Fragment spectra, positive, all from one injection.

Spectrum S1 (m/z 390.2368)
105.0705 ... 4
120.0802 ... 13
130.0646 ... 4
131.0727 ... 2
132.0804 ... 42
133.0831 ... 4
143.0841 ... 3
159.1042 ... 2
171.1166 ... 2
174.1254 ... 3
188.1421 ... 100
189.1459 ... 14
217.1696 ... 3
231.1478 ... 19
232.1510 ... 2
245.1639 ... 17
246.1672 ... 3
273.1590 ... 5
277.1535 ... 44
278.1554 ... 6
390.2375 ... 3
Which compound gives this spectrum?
Best ion formula, uncertain: C21H32N3O4+. Estimated probability 0.78. Observed at 6.6 min.
Assigned peaks: m/z 120.0802 C8H10N+; m/z 130.0646 C9H8N+; m/z 132.0804 C9H10N+; m/z 188.1421 C13H18N+; m/z 231.1478 C14H19N2O+; m/z 245.1639 C15H21N2O+; m/z 273.1590 C16H21N2O2+; m/z 277.1535 C15H21N2O3+; m/z 390.2375 precursor

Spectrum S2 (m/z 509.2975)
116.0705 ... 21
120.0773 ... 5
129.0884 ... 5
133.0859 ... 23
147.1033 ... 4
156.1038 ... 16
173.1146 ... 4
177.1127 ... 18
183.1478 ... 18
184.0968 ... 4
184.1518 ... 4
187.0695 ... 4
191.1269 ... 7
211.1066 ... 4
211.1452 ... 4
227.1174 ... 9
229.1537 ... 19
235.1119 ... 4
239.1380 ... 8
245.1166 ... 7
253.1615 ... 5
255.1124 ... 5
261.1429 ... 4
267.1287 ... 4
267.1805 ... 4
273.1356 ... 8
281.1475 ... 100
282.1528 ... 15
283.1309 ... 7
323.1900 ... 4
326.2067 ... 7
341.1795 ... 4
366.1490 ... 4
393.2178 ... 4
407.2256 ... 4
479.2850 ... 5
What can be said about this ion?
Fragments with one fitting formula: 133.0859 C6H13O3+, 116.0705 C5H10NO2+. Often a marker: 133.0859 (polyethylene glycol unit); isomers are possible. Observed at 6.6 min.

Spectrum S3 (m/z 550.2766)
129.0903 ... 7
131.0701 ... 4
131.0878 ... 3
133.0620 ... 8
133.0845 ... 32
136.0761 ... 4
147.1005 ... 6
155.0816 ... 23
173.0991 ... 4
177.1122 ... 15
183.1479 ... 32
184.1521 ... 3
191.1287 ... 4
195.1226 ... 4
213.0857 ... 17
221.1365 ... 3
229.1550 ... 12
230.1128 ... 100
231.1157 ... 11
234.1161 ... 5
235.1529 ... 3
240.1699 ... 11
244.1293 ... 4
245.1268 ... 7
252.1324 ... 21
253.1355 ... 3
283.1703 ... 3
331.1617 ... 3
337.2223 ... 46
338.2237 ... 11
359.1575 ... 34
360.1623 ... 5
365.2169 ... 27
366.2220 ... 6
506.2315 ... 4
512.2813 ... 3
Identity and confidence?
Fragments with one fitting formula: 155.0816 C7H11N2O2+, 129.0903 C7H13O2+. Observed at 6.6 min.

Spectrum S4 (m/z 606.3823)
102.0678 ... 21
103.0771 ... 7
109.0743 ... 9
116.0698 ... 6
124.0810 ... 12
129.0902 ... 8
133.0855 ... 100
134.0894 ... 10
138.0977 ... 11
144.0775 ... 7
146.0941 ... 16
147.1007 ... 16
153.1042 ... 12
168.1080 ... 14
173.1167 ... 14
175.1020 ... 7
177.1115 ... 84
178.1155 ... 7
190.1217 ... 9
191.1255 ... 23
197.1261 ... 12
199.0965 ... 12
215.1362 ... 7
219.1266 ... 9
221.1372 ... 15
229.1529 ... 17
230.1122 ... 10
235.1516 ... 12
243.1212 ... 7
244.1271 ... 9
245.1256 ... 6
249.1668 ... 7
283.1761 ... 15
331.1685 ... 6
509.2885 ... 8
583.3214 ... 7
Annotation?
Best ion formula, uncertain: C30H56NO11+. This spectrum alone may not be enough to confirm it. Estimated probability 0.55. Observed at 6.7 min.
Assigned peaks: m/z 129.0902 C7H13O2+; m/z 133.0855 C6H13O3+; m/z 147.1007 C7H15O3+; m/z 173.1167 C9H17O3+; m/z 177.1115 C8H17O4+; m/z 190.1217 C12H16NO+; m/z 199.0965 C10H15O4+; m/z 221.1372 C10H21O5+; m/z 243.1212 C12H19O5+; m/z 283.1761 C15H25NO4+•; m/z 331.1685 C23H23O2+

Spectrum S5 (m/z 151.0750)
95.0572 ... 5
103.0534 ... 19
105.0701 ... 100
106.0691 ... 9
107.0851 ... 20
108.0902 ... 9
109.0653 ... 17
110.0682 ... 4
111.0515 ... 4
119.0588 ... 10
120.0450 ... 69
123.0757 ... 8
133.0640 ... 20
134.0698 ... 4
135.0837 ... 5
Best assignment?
Best ion formula, uncertain: C9H11O2+. This spectrum alone may not be enough to confirm it. Estimated probability 0.84. Observed at 6.7 min.
Assigned peaks: m/z 103.0534 C8H7+ (loss of CH4O2); m/z 105.0701 C8H9+ (loss of CH2O2); m/z 107.0851 C8H11+ (loss of CO2); m/z 109.0653 C7H9O+ (loss of C2H2O); m/z 133.0640 C9H9O+ (loss of H2O)

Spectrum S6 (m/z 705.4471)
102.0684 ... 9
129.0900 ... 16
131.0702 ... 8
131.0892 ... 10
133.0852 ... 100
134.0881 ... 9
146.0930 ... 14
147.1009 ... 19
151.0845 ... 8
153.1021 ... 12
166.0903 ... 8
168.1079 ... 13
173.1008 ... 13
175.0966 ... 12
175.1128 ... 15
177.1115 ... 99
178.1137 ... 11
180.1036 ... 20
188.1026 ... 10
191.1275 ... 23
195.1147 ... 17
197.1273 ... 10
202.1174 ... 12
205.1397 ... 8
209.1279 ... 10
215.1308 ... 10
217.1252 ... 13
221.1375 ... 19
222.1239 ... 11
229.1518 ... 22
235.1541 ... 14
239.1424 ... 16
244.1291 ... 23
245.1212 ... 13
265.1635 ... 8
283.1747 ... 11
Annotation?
Fragments with one fitting formula: 153.1021 C8H13N2O+, 147.1009 C7H15O3+, 133.0852 C6H13O3+, 131.0702 C6H11O3+. Often a marker: 133.0852 (polyethylene glycol unit); isomers are possible. Observed at 6.7 min.

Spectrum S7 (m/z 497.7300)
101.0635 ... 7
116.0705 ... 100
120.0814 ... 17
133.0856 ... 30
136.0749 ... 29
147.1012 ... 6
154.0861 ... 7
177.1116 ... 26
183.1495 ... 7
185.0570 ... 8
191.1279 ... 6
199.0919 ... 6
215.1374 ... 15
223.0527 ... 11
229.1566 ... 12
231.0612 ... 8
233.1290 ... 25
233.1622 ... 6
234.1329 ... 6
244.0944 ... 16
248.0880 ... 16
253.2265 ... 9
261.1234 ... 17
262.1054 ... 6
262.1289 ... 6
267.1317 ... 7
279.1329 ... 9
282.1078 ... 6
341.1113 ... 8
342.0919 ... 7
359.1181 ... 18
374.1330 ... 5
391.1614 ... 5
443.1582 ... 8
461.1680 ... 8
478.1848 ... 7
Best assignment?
Fragments with one fitting formula: 154.0861 C8H12NO2+, 147.1012 C7H15O3+, 133.0856 C6H13O3+, 116.0705 C5H10NO2+. Often a marker: 133.0856 (polyethylene glycol unit); isomers are possible. Observed at 6.7 min.

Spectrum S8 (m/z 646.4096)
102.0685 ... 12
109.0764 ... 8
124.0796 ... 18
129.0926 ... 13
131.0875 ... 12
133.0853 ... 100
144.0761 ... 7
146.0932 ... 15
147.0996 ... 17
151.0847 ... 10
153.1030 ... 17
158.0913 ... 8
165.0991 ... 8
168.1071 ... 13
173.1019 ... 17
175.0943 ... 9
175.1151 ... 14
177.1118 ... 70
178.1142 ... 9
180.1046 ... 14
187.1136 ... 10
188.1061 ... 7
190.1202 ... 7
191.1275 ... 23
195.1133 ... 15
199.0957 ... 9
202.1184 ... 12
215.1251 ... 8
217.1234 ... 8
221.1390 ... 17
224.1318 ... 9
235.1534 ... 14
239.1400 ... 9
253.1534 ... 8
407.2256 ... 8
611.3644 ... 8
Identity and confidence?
Fragments with one fitting formula: 144.0761 C5H10N3O2+, 133.0853 C6H13O3+. Often a marker: 133.0853 (polyethylene glycol unit); isomers are possible. Observed at 6.8 min.

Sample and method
Organism or sample type: Cutibacterium acnes
Instrument: maXis
Strain: KPA171202
Material: culture supernatant XAD16 extract
Setting: anaerobic culture
Method: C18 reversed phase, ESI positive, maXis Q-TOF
Medium: BHI liquid medium
Treatment: monoculture
Data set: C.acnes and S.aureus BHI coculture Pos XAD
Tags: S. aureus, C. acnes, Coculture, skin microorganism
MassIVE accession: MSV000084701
